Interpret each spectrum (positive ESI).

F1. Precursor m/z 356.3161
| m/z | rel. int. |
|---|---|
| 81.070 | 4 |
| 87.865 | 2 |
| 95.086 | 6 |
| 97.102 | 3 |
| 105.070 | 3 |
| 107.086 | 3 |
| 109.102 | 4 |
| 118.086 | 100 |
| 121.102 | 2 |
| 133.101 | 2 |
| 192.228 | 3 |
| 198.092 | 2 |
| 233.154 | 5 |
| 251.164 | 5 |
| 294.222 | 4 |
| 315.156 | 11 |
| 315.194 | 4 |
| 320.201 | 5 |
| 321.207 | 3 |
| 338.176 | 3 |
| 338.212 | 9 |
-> Low-mass fragments fit 118.086 C5H12NO2+, 95.086 C7H11+. Formula: undetermined. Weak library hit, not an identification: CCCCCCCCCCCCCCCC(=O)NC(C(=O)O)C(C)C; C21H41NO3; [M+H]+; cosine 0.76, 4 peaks. RT 9.1 min.

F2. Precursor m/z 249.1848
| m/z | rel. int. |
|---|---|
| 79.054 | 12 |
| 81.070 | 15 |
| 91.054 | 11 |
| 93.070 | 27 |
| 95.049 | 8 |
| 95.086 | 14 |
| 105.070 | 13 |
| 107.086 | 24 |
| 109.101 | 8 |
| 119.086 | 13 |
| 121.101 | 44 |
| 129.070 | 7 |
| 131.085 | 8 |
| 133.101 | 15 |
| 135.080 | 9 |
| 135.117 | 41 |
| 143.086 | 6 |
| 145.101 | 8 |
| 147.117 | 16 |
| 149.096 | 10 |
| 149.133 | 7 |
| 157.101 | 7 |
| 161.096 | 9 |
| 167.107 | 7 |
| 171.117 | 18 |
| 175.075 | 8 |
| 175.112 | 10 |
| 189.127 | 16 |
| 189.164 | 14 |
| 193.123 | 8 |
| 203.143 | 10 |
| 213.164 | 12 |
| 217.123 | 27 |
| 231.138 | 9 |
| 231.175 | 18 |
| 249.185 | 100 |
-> Low-mass fragments fit 149.133 C11H17+, 149.096 C10H13O+, 147.117 C11H15+, 135.117 C10H15+, 135.080 C9H11O+, 133.101 C10H13+, 131.085 C10H11+, 121.101 C9H13+, 119.086 C9H11+, 109.101 C8H13+, 107.086 C8H11+, 105.070 C8H9+, 95.086 C7H11+, 95.049 C6H7O+, 93.070 C7H9+, 91.054 C7H7+, 81.070 C6H9+, 79.054 C6H7+. Often a marker: 91.054 (benzyl or tropylium); isomers are possible. Formula: undetermined. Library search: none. RT 9.2 min.

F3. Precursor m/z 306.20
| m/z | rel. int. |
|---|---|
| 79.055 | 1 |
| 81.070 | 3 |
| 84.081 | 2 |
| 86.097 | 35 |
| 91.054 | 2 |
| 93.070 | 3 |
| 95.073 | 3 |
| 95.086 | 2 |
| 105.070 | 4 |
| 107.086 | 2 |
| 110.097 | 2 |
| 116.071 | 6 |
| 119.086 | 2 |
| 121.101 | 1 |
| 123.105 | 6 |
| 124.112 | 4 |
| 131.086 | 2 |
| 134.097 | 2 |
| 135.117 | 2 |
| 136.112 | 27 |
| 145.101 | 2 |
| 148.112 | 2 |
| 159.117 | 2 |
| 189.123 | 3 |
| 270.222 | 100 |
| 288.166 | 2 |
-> Low-mass fragments fit 136.112 C9H14N+, 86.097 C5H12N+. Often a marker: 86.097 (leucine or isoleucine immonium); isomers are possible. Formula: undetermined. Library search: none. RT 8.6 min.

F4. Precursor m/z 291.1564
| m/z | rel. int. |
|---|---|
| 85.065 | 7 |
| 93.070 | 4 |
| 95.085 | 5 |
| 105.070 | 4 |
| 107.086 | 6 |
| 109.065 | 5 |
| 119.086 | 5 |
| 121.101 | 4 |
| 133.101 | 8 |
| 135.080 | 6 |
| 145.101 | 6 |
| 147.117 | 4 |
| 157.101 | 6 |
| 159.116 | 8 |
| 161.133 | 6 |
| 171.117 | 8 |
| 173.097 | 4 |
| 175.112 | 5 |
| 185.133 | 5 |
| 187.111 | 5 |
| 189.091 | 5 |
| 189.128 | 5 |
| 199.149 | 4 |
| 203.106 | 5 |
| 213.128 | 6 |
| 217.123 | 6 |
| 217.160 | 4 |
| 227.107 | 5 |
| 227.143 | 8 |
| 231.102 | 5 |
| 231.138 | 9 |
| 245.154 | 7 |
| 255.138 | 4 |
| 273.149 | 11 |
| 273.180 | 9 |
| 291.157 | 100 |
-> Low-mass fragments fit 161.133 C12H17+, 147.117 C11H15+, 135.080 C9H11O+, 133.101 C10H13+, 121.101 C9H13+, 119.086 C9H11+, 109.065 C7H9O+, 107.086 C8H11+, 105.070 C8H9+, 95.085 C7H11+, 93.070 C7H9+, 85.065 C5H9O+. Formula: undetermined. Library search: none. RT 7.4 min.

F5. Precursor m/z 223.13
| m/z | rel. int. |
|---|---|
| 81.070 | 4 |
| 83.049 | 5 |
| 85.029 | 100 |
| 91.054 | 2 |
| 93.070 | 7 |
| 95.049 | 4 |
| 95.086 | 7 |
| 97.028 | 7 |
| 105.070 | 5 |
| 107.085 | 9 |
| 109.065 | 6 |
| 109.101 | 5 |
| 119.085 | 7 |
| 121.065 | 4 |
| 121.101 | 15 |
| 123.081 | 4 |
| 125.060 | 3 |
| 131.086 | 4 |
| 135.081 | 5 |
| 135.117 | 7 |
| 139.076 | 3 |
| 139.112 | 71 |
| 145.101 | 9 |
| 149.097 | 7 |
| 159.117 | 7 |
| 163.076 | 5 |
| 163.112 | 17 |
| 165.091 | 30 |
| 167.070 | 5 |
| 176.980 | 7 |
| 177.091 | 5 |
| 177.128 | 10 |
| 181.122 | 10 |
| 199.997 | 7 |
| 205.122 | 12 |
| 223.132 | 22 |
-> Low-mass fragments fit 139.112 C9H15O+, 95.086 C7H11+, 85.029 C4H5O2+. Formula: undetermined. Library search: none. RT 7.7 min.

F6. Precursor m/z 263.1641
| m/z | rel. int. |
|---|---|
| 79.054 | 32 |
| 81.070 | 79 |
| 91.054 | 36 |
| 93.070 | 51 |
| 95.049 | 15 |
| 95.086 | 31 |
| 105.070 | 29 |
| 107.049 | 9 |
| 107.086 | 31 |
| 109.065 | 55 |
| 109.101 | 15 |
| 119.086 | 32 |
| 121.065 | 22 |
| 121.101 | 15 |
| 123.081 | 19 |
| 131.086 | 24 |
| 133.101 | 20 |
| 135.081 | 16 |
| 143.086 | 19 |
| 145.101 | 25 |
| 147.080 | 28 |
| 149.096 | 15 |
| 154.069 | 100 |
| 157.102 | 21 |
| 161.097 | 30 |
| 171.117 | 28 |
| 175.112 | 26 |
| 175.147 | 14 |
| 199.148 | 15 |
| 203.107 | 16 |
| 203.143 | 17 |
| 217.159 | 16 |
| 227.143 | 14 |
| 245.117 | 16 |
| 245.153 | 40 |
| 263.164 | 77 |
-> Low-mass fragments fit 171.117 C13H15+, 149.096 C10H13O+, 143.086 C11H11+, 135.081 C9H11O+, 133.101 C10H13+, 131.086 C10H11+, 123.081 C8H11O+, 121.101 C9H13+, 121.065 C8H9O+, 119.086 C9H11+, 109.101 C8H13+, 109.065 C7H9O+, 107.086 C8H11+, 107.049 C7H7O+, 105.070 C8H9+, 95.086 C7H11+, 95.049 C6H7O+, 93.070 C7H9+, 91.054 C7H7+, 81.070 C6H9+, 79.054 C6H7+. Often a marker: 91.054 (benzyl or tropylium); isomers are possible. Formula: undetermined. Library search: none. RT 9.5 min.

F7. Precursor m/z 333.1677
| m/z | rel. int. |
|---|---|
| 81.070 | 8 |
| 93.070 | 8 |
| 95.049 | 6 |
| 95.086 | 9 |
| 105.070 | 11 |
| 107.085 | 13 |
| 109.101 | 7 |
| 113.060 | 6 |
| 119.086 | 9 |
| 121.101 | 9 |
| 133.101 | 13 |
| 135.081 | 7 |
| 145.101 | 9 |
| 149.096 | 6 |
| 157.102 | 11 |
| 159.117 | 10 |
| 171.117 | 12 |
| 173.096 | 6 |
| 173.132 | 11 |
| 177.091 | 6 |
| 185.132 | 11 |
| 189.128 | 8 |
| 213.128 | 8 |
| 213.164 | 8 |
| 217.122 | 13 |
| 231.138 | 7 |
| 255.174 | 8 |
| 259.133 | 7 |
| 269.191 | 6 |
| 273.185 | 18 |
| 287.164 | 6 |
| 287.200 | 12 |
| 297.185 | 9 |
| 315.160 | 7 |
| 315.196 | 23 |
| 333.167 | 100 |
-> Low-mass fragments fit 173.132 C13H17+, 171.117 C13H15+, 159.117 C12H15+, 149.096 C10H13O+, 135.081 C9H11O+, 133.101 C10H13+, 121.101 C9H13+, 119.086 C9H11+, 113.060 C6H9O2+, 109.101 C8H13+, 107.085 C8H11+, 105.070 C8H9+, 95.086 C7H11+, 95.049 C6H7O+, 93.070 C7H9+, 81.070 C6H9+. Formula: undetermined. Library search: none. RT 9.2 min.

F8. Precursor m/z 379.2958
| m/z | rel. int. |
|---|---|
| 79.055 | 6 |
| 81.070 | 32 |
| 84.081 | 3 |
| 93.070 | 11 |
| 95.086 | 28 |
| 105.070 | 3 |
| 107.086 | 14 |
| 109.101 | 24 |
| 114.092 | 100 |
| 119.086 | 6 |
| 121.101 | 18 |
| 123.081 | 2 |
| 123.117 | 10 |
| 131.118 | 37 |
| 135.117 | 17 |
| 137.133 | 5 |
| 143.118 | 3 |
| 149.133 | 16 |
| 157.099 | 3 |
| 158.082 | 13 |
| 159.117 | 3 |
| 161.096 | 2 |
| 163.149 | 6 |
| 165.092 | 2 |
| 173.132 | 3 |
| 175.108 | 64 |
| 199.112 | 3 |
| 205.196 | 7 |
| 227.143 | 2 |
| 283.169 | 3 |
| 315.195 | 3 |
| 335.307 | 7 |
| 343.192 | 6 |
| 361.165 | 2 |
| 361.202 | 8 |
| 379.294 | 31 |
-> Low-mass fragments fit 163.149 C12H19+, 158.082 C7H12NO3+, 149.133 C11H17+, 137.133 C10H17+, 135.117 C10H15+, 131.118 C6H15N2O+, 123.117 C9H15+, 121.101 C9H13+, 119.086 C9H11+, 114.092 C6H12NO+, 109.101 C8H13+, 107.086 C8H11+, 95.086 C7H11+, 93.070 C7H9+, 81.070 C6H9+, 79.055 C6H7+. Formula: undetermined. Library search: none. RT 8.6 min.

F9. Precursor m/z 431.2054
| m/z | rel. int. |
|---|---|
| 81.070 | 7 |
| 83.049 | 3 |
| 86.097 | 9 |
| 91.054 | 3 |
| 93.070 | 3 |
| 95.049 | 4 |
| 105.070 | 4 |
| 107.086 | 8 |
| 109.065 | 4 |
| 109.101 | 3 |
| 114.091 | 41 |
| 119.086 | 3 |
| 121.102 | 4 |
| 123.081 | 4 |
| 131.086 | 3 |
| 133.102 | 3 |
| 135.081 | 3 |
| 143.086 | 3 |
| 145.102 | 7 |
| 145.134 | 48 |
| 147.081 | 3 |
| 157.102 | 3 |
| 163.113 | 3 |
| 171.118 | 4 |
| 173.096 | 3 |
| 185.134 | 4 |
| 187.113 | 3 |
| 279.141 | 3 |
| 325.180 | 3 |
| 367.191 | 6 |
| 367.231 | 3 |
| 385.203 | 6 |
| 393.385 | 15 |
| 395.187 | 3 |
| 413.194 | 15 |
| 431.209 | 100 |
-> Low-mass fragments fit 145.134 C7H17N2O+, 143.086 C11H11+, 135.081 C9H11O+, 133.102 C10H13+, 123.081 C8H11O+, 121.102 C9H13+, 119.086 C9H11+, 114.091 C6H12NO+, 109.101 C8H13+, 109.065 C7H9O+, 107.086 C8H11+, 105.070 C8H9+, 95.049 C6H7O+, 93.070 C7H9+, 91.054 C7H7+, 86.097 C5H12N+, 83.049 C5H7O+, 81.070 C6H9+. Often a marker: 86.097 (leucine or isoleucine immonium); isomers are possible. Formula: undetermined. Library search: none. RT 7.6 min.

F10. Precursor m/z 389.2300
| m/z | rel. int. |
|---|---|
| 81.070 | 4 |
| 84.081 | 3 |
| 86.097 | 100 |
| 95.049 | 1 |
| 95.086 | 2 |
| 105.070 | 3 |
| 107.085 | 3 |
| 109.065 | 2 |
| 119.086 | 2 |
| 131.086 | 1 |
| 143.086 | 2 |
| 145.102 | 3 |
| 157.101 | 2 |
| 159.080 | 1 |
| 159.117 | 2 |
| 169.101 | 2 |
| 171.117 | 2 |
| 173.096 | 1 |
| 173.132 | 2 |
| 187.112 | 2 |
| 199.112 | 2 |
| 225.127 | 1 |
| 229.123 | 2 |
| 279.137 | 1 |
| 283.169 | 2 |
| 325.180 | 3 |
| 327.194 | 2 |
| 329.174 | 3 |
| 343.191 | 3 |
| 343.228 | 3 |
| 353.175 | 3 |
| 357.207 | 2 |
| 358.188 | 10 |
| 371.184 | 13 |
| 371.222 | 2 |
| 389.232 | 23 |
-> Low-mass fragments fit 86.097 C5H12N+. Often a marker: 86.097 (leucine or isoleucine immonium); isomers are possible. Formula: undetermined. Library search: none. RT 8.1 min.

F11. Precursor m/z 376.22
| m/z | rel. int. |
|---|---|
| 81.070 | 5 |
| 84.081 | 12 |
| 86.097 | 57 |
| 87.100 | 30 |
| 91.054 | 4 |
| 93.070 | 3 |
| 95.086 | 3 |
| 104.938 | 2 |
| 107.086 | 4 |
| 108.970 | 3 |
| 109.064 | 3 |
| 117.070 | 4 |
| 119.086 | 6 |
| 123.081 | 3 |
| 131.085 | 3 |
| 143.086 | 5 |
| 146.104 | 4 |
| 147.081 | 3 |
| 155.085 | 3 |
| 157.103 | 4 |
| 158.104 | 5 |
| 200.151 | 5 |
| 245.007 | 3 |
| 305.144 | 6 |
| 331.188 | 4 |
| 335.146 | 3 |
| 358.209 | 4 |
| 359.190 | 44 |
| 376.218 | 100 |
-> Low-mass fragments fit 155.085 C12H11+, 143.086 C11H11+, 123.081 C8H11O+, 119.086 C9H11+, 117.070 C9H9+, 107.086 C8H11+, 95.086 C7H11+, 93.070 C7H9+, 91.054 C7H7+, 86.097 C5H12N+, 84.081 C5H10N+, 81.070 C6H9+. Often a marker: 86.097 (leucine or isoleucine immonium), 84.081 (lysine or pipecolate immonium); isomers are possible. Formula: undetermined. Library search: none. RT 7.8 min.

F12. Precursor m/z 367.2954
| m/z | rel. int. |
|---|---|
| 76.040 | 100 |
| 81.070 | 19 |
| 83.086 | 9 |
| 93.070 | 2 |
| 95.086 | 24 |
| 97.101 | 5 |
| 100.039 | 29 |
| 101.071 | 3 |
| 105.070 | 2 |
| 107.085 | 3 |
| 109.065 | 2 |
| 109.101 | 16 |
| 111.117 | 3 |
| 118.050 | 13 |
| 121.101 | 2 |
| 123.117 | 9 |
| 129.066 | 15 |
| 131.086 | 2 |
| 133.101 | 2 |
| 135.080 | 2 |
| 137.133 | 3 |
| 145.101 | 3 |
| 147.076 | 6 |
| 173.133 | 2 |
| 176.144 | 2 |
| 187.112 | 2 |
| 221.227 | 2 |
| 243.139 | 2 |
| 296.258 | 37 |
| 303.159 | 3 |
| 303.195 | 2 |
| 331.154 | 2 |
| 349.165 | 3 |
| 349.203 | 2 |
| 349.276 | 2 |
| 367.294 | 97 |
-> Low-mass fragments fit 147.076 C5H11N2O3+, 129.066 C5H9N2O2+, 123.117 C9H15+, 118.050 C4H8NO3+, 109.101 C8H13+, 100.039 C4H6NO2+, 97.101 C7H13+, 95.086 C7H11+, 83.086 C6H11+, 81.070 C6H9+, 76.040 C2H6NO2+. Formula: undetermined. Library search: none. RT 7.6 min.

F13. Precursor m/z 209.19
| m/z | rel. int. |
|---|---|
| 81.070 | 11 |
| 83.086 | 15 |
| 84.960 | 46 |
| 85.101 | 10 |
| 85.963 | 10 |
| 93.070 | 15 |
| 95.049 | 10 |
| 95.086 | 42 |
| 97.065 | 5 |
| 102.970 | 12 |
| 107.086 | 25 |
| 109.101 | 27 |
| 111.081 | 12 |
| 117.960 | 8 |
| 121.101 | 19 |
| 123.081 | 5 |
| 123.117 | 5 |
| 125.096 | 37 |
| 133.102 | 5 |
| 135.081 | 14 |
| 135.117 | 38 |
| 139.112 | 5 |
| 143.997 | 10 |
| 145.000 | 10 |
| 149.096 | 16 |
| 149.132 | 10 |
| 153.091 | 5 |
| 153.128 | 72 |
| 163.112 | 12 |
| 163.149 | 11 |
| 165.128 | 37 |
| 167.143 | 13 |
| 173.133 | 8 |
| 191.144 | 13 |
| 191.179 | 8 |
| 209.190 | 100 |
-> Low-mass fragments fit 167.143 C11H19O+, 165.128 C11H17O+, 163.149 C12H19+, 153.128 C10H17O+, 149.132 C11H17+, 139.112 C9H15O+, 135.117 C10H15+, 125.096 C8H13O+, 123.117 C9H15+, 123.081 C8H11O+, 121.101 C9H13+, 111.081 C7H11O+, 109.101 C8H13+, 107.086 C8H11+, 97.065 C6H9O+, 95.086 C7H11+, 95.049 C6H7O+, 93.070 C7H9+, 85.101 C6H13+, 83.086 C6H11+, 81.070 C6H9+. Formula: undetermined. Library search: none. RT 9.4 min.

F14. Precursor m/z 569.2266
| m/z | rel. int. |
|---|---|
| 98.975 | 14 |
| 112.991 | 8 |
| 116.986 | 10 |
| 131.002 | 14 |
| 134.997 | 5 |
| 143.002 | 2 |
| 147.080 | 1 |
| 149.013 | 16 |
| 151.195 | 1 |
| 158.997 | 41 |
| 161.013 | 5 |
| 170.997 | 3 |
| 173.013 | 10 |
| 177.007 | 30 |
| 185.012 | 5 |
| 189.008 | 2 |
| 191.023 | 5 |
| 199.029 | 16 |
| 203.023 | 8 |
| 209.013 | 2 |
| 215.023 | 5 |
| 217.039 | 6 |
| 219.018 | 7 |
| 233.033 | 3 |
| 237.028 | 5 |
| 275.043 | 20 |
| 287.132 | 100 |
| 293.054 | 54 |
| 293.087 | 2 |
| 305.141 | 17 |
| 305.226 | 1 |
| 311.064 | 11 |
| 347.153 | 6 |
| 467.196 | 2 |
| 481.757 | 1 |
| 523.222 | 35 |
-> Formula: undetermined. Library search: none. RT 9.1 min.

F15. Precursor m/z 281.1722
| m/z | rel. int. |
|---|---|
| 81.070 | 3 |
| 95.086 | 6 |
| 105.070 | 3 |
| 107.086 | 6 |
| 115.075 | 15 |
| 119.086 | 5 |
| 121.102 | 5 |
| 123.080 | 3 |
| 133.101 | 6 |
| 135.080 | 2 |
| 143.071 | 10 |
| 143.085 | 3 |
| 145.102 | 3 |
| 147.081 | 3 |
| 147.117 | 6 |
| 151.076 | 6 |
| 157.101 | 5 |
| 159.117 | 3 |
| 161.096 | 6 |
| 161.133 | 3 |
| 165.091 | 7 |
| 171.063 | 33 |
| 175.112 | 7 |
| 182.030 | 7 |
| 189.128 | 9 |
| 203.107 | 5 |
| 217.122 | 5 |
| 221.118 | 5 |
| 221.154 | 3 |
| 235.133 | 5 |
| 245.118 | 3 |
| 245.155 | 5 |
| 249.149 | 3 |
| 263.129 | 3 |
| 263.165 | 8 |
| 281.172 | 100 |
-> Low-mass fragments fit 143.071 C7H11O3+, 115.075 C6H11O2+, 95.086 C7H11+, 81.070 C6H9+. Formula: undetermined. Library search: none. RT 8.1 min.

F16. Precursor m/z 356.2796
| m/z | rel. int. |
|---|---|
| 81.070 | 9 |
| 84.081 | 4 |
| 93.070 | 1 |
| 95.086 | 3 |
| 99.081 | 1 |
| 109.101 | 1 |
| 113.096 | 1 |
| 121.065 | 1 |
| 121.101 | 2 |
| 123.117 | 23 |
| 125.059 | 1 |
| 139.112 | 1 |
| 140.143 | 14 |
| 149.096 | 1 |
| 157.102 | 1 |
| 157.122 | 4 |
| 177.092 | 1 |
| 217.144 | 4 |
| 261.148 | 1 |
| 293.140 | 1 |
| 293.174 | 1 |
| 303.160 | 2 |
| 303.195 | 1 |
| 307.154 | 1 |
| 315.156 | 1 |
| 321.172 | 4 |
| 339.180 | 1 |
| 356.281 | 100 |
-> Low-mass fragments fit 157.122 C9H17O2+, 140.143 C9H18N+, 123.117 C9H15+, 121.101 C9H13+, 95.086 C7H11+, 84.081 C5H10N+, 81.070 C6H9+. Often a marker: 84.081 (lysine or pipecolate immonium); isomers are possible. Formula: undetermined. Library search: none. RT 7.6 min.

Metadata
Source given for the study: environmental samples
Instrument: Q Exactive
Preparation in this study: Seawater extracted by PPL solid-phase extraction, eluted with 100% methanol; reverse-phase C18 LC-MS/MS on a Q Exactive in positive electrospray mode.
Sample: extract: PPL solid-phase extraction, methanol elution; material: seawater dissolved organic matter; method: C18 reverse phase, positive ESI, Q Exactive
Data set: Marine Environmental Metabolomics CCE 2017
